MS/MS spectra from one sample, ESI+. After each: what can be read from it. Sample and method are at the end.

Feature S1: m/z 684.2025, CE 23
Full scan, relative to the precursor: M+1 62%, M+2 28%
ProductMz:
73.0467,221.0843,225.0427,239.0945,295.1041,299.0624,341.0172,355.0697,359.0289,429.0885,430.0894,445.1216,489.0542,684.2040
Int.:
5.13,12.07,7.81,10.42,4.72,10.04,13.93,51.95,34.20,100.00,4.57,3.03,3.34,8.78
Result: Reads as siloxane background ion. Estimated probability 0.95. tR 2.2 min.

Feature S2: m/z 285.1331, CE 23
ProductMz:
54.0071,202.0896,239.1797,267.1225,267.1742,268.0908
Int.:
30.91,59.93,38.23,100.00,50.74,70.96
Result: Ion formula C14H21O6+; adduct and structure open. A better scan would help confirm this. The spectrum may be mixed. tR 2.4 min.

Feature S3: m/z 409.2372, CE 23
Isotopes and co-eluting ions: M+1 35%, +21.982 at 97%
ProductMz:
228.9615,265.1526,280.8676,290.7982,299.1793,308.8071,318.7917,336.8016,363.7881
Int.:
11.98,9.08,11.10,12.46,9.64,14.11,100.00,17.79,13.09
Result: Best ion formula, uncertain: C26H33O4+. A better scan would help confirm this. Some main peaks are unassigned, so the spectrum may be mixed. tR 2.3 min.

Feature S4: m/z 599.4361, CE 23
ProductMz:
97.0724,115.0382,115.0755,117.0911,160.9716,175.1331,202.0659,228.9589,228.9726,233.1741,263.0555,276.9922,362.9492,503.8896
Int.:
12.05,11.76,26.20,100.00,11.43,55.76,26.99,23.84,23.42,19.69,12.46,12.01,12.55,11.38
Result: [M+H]+ of C30H62O11, probably PPG (10), CC(O)COC(C)COC(C)COC(C)COC(C)COC(C)COC(C)COC(C)COC(C)COC(C)CO. Likely class: Organooxygen compounds. Estimated probability 0.81. The spectrum may be mixed. tR 2.4 min.
Peak formulas, by exact mass: 115.0382 = C5H7O3+; 115.0755 = C6H11O2+; 117.0911 = C6H13O2+; 160.9716 = C4HO7+; 175.1331 = C9H19O3+; 233.1741 = C12H25O4+
Structure candidates for C30H62O11 [M+H]+, most likely first: PPG (10), CC(O)COC(C)COC(C)COC(C)COC(C)COC(C)COC(C)COC(C)COC(C)COC(C)CO (0.81); CC(O)COC(C)COC(C)COC(C)COC(C)COCC(C)OCC(C)OCC(C)OCC(C)OCC(C)O (0.14); other (0.05)

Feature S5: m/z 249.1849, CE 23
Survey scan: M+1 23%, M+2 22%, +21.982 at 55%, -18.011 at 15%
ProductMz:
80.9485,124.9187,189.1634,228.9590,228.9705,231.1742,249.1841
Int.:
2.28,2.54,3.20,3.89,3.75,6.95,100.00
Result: Best ion formula, uncertain: C16H25O2+. tR 2.2 min.

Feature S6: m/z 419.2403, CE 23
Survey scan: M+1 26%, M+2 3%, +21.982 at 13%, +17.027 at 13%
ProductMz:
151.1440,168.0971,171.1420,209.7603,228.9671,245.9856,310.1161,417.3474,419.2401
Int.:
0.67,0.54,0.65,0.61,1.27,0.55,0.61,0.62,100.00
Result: Best ion formula, uncertain: C22H36NaO6+. This ion alone may not settle the call. tR 2.2 min.

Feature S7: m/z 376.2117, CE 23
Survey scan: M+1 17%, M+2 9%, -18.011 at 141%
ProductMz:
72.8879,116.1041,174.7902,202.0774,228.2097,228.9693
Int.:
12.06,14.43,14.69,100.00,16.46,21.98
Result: Tentative formulas, best first: C21H30NO5+ 0.09. tR 2.3 min.

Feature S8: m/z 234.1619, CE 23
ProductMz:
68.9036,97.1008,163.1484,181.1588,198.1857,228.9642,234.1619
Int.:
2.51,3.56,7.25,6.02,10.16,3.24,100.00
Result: Best ion formula, uncertain: C12H25ClNO+. A better scan would help confirm this. tR 2.4 min.

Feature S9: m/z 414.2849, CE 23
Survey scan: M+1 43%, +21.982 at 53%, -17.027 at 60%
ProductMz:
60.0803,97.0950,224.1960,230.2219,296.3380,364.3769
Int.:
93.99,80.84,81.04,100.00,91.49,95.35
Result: Best ion formula, uncertain: C22H40NO6+. This ion alone may not settle the call. tR 2.4 min.

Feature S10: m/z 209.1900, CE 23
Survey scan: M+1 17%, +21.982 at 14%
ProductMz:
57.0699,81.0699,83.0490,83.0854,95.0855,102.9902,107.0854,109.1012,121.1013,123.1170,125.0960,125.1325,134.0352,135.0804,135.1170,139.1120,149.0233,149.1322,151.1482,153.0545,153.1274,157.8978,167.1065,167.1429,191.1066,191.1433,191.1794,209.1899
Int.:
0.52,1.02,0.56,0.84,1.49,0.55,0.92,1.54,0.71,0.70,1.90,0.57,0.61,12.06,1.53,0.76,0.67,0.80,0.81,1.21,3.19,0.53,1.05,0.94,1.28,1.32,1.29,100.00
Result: Likely formula C14H24O ([M+H]+, ion C14H25O+). tR 2.2 min.

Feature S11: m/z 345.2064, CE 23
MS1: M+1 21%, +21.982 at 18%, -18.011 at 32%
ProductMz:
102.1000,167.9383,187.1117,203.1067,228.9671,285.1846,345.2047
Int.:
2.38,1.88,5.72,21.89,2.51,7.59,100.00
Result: Best ion formula, uncertain: C21H29O4+. Estimated probability 0.83. tR 2.3 min.
Peak formulas, by exact mass: 187.1117 = C13H15O+; 203.1067 = C13H15O2+; 285.1846 = C19H25O2+ (loss of C2H4O2); 345.2047 = precursor

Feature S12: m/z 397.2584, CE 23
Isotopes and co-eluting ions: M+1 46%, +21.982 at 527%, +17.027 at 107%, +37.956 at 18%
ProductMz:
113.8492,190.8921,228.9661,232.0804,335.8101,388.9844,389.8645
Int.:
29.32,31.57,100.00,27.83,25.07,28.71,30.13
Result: Best ion formula, uncertain: C22H37O6+. A better scan would help confirm this. Some main peaks are unassigned, so the spectrum may be mixed. tR 2.1 min.

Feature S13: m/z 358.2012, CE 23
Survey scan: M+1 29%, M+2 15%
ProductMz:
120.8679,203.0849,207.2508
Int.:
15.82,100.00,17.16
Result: Best ion formula, uncertain: C21H28NO4+. A better scan would help confirm this. Some main peaks are unassigned, so the spectrum may be mixed. tR 2.4 min.

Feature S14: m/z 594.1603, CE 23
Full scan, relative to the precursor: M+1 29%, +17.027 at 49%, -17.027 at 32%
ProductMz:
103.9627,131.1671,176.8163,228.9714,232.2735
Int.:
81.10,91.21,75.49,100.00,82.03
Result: Best ion formula, uncertain: C30H28NO12+. A better scan would help confirm this. Some main peaks are unassigned, so the spectrum may be mixed. tR 2.4 min.

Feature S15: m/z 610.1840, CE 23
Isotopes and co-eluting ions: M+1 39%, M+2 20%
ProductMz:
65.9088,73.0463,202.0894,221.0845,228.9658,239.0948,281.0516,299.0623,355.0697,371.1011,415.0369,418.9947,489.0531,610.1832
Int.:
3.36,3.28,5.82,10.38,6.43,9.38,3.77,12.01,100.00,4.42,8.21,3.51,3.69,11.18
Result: Reads as siloxane background ion. Estimated probability 0.95. tR 2.3 min.

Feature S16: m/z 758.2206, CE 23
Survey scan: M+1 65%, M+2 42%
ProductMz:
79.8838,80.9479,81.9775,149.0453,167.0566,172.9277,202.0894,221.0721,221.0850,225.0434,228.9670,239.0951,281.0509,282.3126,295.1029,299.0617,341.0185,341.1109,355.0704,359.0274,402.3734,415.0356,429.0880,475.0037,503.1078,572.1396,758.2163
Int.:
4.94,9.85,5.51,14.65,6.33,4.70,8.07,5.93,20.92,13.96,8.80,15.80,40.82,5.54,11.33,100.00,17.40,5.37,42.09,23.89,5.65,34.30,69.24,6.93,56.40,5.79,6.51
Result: Unknown. tR 2.3 min.

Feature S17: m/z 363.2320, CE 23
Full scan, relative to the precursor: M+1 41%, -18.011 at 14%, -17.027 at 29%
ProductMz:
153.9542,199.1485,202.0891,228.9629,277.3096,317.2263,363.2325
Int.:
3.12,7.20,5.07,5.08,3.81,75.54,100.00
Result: Best ion formula, uncertain: C25H31O2+. Estimated probability 0.83. tR 2.4 min.
Peak formulas, by exact mass: 199.1485 = C15H19+; 317.2263 = C24H29+ (loss of CH2O2); 363.2325 = precursor

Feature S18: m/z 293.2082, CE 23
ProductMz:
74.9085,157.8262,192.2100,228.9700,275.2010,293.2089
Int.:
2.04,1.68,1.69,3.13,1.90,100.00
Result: Ion formula C16H30NaO3+; adduct and structure open. This ion alone may not settle the call. The spectrum may be mixed. tR 2.3 min.

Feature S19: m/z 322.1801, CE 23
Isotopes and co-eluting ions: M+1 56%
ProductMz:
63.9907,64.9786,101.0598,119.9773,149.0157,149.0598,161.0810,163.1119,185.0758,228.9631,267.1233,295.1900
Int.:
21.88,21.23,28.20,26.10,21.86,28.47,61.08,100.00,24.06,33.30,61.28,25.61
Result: Unassigned. tR 2.4 min.

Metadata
Sample origin: Homo sapiens
Acquired on: Thermo Orbitrap Exploris 240
Preparation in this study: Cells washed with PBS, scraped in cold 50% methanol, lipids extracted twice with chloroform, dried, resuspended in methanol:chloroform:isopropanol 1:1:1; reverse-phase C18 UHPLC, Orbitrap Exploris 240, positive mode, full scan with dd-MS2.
This injection: material: cultured fibroblast cells; time: 48 hours post infection; strain: HFF-hTERT fibroblasts; treatment: mock infection; sample source: Primary human fibroblast cells (HFF)
Study: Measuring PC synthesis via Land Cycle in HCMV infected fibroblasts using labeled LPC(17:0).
